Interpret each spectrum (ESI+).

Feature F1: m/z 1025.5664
1025.5565 / 60 (C50H77N10O13+ precursor) | 827.4295 / 812 | 781.4614 / 397 | 682.3917 / 88 | 653.4057 / 112 | 583.3233 / 514 | 555.3299 / 70 | 554.3335 / 60 | 486.2689 / 122 | 472.2906 / 150 | 455.2651 / 375 | 427.2700 / 331 | 358.2128 / 163 (C20H28N3O3+) | 355.1624 / 151 | 342.1813 / 629 (C19H24N3O3+) | 314.1867 / 64 (C18H24N3O2+) | 261.1604 / 61 (C15H21N2O2+) | 245.1323 / 547 | 245.1098 / 129 | 242.1499 / 75 (C11H20N3O3+) | 233.1643 / 98 (C14H21N2O+) | 217.1339 / 618 (C13H17N2O+) | 209.0919 / 132 (C10H13N2O3+) | 208.1080 / 82 (C10H14N3O2+) | 199.1442 / 86 (C10H19N2O2+) | 195.1129 / 268 (C10H15N2O2+) | 181.0980 / 91 (C9H13N2O2+) | 171.1492 / 126 (C9H19N2O+) | 167.1179 / 122 (C9H15N2O+) | 148.0603 / 117 (C5H10NO4+) | 126.0551 / 240 (C6H8NO2+) | 120.0808 / 999 (C8H10N+) | 101.0709 / 80 (C4H9N2O+) | 98.0601 / 244 (C5H8NO+) | 86.0966 / 114 (C5H12N+) | 84.0445 / 74 (C4H6NO+)
What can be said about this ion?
Ion formula probably C50H77N10O13+. Confidence 0.53. Elutes at 3.0 min.

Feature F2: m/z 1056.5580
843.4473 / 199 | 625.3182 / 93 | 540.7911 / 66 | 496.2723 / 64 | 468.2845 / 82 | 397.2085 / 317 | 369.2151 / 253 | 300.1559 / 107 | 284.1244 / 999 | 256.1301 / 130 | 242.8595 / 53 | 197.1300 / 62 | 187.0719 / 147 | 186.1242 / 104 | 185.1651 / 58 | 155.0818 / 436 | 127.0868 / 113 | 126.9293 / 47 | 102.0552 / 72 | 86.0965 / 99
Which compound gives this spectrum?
Low-mass fragments fit 155.0818 C7H11N2O2+, 127.0868 C6H11N2O+, 102.0552 C4H8NO2+, 86.0965 C5H12N+. Elutes at 2.9 min.

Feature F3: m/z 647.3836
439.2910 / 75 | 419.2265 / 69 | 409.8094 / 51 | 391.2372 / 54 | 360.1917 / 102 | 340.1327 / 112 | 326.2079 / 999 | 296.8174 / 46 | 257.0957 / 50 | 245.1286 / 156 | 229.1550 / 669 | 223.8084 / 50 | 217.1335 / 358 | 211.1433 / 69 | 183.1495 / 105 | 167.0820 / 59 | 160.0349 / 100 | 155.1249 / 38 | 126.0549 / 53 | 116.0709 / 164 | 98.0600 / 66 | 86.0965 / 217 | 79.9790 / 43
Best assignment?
Low-mass fragments fit 167.0820 C8H11N2O2+, 126.0549 C6H8NO2+, 116.0709 C5H10NO2+, 98.0600 C5H8NO+, 86.0965 C5H12N+. Often a marker: 86.0965 (leucine or isoleucine immonium); isomers are possible. Elutes at 3.0 min.

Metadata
Species: Bacillus subtilis
MS platform: Q Exactive
Treatment: post-ST (after coculture with Setophoma terrestris)
Strain: ALBA01
Title: Bacillus-Fungus interaction IV
Keywords: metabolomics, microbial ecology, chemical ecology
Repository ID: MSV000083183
